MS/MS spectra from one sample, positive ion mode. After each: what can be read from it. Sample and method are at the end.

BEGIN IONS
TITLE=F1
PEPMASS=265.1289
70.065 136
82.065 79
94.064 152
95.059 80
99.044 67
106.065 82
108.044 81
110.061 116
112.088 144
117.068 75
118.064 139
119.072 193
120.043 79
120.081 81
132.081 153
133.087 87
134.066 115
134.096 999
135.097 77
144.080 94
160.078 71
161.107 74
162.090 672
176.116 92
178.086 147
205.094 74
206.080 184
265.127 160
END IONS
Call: Tentative formulas, best first: C12H17N4O3+ 0.64. Under C12H17N4O3+: fragment formulas: 206.080 C11H12NO3+, 205.094 C11H13N2O2+, 178.086 C10H12NO2+, 176.116 C10H14N3+, 162.090 C10H12NO+, 161.107 C10H13N2+, 144.080 C10H10N+, 134.096 C9H12N+, 132.081 C9H10N+, 120.081 C8H10N+, 120.043 C7H6NO+, 118.064 C8H8N+, 117.068 C9H9+, 108.044 C6H6NO+, 106.065 C7H8N+, 99.044 C5H7O2+, 95.059 C5H7N2+, 94.064 C6H8N+, 82.065 C5H8N+, 70.065 C4H8N+. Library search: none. It comes off at 1.5 min.

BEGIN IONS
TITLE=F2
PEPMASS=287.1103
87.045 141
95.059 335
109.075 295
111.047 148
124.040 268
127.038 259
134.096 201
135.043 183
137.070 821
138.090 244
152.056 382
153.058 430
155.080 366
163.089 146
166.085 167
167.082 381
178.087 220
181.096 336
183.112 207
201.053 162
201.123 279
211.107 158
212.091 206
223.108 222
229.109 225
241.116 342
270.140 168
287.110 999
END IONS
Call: Low-mass fragments fit 134.096 C9H12N+, 124.040 C6H6NO2+. No confident formula. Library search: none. It comes off at 0.4 min.

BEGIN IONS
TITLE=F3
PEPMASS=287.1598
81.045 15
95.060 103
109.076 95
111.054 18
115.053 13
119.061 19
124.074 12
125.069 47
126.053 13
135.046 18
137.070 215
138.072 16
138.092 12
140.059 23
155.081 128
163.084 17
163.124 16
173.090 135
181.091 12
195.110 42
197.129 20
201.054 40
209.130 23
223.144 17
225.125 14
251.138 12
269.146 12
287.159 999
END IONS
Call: Tentative formulas, best first: C13H23N2O5+ 0.89. The first would be C13H22N2O5 as [M+H]+. Under C13H23N2O5+: fragments: 269.146 C13H21N2O4+, 251.138 C13H19N2O3+, 223.144 C12H19N2O2+, 173.090 C7H13N2O3+, 155.081 C7H11N2O2+, 138.092 C8H12NO+, 137.070 C7H9N2O+, 126.053 C6H8NO2+, 125.069 C6H9N2O+, 119.061 C7H7N2+, 115.053 C9H7+, 111.054 C5H7N2O+, 109.076 C6H9N2+, 95.060 C5H7N2+, 81.045 C4H5N2+. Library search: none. It comes off at 0.7 min.

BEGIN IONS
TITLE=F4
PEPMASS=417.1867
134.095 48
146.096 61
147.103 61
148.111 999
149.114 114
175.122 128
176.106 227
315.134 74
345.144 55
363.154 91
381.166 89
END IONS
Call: Low-mass fragments fit 148.111 C10H14N+, 146.096 C10H12N+. No confident formula. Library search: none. It comes off at 0.8 min.

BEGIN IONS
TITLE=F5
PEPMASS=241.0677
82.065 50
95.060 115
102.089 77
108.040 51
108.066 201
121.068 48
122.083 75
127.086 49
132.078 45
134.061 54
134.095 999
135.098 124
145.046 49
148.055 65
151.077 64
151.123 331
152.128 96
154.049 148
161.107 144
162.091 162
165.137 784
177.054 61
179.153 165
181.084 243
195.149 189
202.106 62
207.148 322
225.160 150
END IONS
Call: Low-mass fragments fit 108.066 C3H10NO3+, 95.060 C5H7N2+. No confident formula. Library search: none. It comes off at 1.2 min.

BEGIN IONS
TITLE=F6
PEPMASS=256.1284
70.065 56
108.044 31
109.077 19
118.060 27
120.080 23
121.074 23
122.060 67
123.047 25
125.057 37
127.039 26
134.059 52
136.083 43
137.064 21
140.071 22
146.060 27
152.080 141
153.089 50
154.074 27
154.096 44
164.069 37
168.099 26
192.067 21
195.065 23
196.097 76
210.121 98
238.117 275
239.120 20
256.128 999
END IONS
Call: Ion formula probably C11H18N3O4+. It comes off at 0.6 min.
Fragment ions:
  m/z 256.128 C11H18N3O4+ precursor
  m/z 238.117 C11H16N3O3+
  m/z 210.121 C10H16N3O2+
  m/z 196.097 C10H14NO3+
  m/z 195.065 C10H11O4+
  m/z 164.069 C9H10NO2+
  m/z 154.096 C7H12N3O+
  m/z 153.089 C9H13O2+
  m/z 146.060 C9H8NO+
  m/z 134.059 C8H8NO+
  m/z 127.039 C6H7O3+
  m/z 125.057 C5H7N3O+•
  m/z 122.060 C7H8NO+
  m/z 120.080 C8H10N+
  m/z 118.060 C3H8N3O2+
  m/z 109.077 C6H9N2+
  m/z 108.044 C6H6NO+
  m/z 70.065 C4H8N+

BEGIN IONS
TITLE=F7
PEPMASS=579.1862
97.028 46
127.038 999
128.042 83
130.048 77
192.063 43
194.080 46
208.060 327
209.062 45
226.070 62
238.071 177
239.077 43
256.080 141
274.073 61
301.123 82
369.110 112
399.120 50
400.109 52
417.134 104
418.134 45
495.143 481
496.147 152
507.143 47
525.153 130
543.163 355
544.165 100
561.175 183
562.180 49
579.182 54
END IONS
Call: Precursor loses H2O to 561.175, 2 H2O to 543.163, 3 H2O to 525.153, C6H10O5 to 417.134. Tentative formulas, best first: C32H27N4O7+ 0.15. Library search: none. It comes off at 0.7 min.

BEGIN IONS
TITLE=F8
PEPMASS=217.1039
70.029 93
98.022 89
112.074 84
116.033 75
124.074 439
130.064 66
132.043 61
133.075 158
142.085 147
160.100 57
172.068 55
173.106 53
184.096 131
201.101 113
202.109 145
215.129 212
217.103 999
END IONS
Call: Low-mass fragments fit 70.029 C3H4NO+. No confident formula. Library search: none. It comes off at 0.6 min.

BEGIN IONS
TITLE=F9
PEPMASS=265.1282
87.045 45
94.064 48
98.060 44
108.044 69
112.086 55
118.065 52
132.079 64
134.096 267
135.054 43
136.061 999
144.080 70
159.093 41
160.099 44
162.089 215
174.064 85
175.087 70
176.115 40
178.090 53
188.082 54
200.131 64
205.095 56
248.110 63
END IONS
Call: Ion formula probably C12H17N4O3+. Another ion of the same compound would help confirm this. It comes off at 0.5 min.
Fragment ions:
  m/z 205.095 C11H13N2O2+
  m/z 174.064 C9H8N3O+
  m/z 144.080 C10H10N+
  m/z 136.061 C7H8N2O+•
  m/z 135.054 C7H7N2O+
  m/z 134.096 C9H12N+
  m/z 132.079 C9H10N+
  m/z 118.065 C8H8N+
  m/z 112.086 C5H10N3+
  m/z 108.044 C6H6NO+
  m/z 98.060 C5H8NO+
  m/z 94.064 C6H8N+

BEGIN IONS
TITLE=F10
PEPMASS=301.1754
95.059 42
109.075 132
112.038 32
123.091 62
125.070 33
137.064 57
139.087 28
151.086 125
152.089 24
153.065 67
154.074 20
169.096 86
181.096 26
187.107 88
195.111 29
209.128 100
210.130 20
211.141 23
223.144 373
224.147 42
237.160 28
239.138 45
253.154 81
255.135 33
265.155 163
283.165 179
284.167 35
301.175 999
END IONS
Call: Ion formula probably C14H25N2O5+. The call may need more than this one scan. It comes off at 1.1 min.
Fragment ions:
  m/z 301.175 C14H25N2O5+ precursor
  m/z 283.165 C14H23N2O4+
  m/z 265.155 C14H21N2O3+
  m/z 253.154 C13H21N2O3+
  m/z 239.138 C12H19N2O3+
  m/z 237.160 C13H21N2O2+
  m/z 223.144 C12H19N2O2+
  m/z 209.128 C11H17N2O2+
  m/z 195.111 C10H15N2O2+
  m/z 187.107 C8H15N2O3+
  m/z 181.096 C9H13N2O2+
  m/z 169.096 C8H13N2O2+
  m/z 153.065 C7H9N2O2+
  m/z 151.086 C8H11N2O+
  m/z 125.070 C6H9N2O+
  m/z 123.091 C7H11N2+
  m/z 112.038 C5H6NO2+
  m/z 109.075 C6H9N2+
  m/z 95.059 C5H7N2+

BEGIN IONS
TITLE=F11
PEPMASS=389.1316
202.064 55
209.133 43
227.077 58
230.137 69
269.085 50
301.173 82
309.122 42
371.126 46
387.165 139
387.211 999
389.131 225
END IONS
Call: Composition C17H22N2NaO7+; not identified further. Another ion of the same compound would help confirm this. Much of the strong signal is not assigned to this ion. It comes off at 0.9 min.

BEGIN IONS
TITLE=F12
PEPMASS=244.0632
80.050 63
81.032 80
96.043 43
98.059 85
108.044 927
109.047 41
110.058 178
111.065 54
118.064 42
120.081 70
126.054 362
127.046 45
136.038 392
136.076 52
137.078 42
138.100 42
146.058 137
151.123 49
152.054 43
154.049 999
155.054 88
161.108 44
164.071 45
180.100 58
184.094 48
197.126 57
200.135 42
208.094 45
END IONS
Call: Ion formula probably C10H14NO4S+. It comes off at 0.6 min.
Fragment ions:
  m/z 184.094 C9H14NO3+
  m/z 180.100 C10H14NO2+
  m/z 154.049 C7H8NO3+
  m/z 146.058 C9H8NO+
  m/z 136.038 C7H6NO2+
  m/z 126.054 C6H8NO2+
  m/z 120.081 C8H10N+
  m/z 118.064 C8H8N+
  m/z 108.044 C6H6NO+
  m/z 98.059 C5H8NO+
  m/z 96.043 C5H6NO+
  m/z 81.032 C5H5O+
Chance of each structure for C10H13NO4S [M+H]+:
  N-[4-(2-hydroxyethylsulfonyl)phenyl]acetamide, CC(=O)Nc1ccc(S(=O)(=O)CCO)cc1: 0.16
  not listed: 0.84

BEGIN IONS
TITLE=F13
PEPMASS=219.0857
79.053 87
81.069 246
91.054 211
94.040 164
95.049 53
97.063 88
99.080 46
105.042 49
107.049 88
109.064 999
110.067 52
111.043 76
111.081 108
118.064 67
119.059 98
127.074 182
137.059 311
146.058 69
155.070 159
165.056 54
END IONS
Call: Precursor loses CH2O2 + H2O to 155.070. Tentative formulas, best first: C9H15O6+ 0.83. The first would be C9H14O6 as [M+H]+. Under C9H15O6+: peaks explained: 155.070 C8H11O3+, 137.059 C8H9O2+, 127.074 C7H11O2+, 111.081 C7H11O+, 111.043 C6H7O2+, 109.064 C7H9O+, 107.049 C7H7O+, 99.080 C6H11O+, 97.063 C6H9O+, 95.049 C6H7O+, 91.054 C7H7+, 81.069 C6H9+, 79.053 C6H7+. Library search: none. It comes off at 1.1 min.

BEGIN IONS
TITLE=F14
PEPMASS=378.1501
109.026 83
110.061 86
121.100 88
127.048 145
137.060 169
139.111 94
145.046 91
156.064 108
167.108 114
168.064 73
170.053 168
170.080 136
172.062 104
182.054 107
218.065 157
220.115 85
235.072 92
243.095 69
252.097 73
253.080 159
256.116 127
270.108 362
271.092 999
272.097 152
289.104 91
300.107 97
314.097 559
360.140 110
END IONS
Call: Low-mass fragments fit 137.060 C8H9O2+. No confident formula. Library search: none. It comes off at 0.7 min.

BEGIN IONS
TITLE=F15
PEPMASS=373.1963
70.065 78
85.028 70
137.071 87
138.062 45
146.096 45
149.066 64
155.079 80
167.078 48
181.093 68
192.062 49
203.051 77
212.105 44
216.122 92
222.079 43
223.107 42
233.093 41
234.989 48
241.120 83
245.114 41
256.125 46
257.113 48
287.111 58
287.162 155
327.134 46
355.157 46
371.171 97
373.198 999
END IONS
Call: Ion formula probably C17H29N2O7+. Another ion of the same compound would help confirm this. It comes off at 0.7 min.
Fragment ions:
  m/z 373.198 C17H29N2O7+ precursor
  m/z 287.111 C13H19O7+
  m/z 257.113 C11H17N2O5+
  m/z 245.114 C15H17O3+
  m/z 241.120 C16H17O2+
  m/z 223.107 C11H15N2O3+
  m/z 216.122 C10H18NO4+
  m/z 212.105 C14H14NO+
  m/z 155.079 C7H11N2O2+
  m/z 146.096 C10H12N+
  m/z 137.071 C7H9N2O+
  m/z 85.028 C4H5O2+
  m/z 70.065 C4H8N+

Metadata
Source given for the study: food metagenome
Mass spectrometer: maXis
Preparation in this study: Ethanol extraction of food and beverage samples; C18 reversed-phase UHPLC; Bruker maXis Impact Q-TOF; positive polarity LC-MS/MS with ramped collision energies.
Material: food and beverage
Method: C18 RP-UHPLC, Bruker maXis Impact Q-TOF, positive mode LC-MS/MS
Extract: ethanol
Title: Global Foodomics dataset 3500
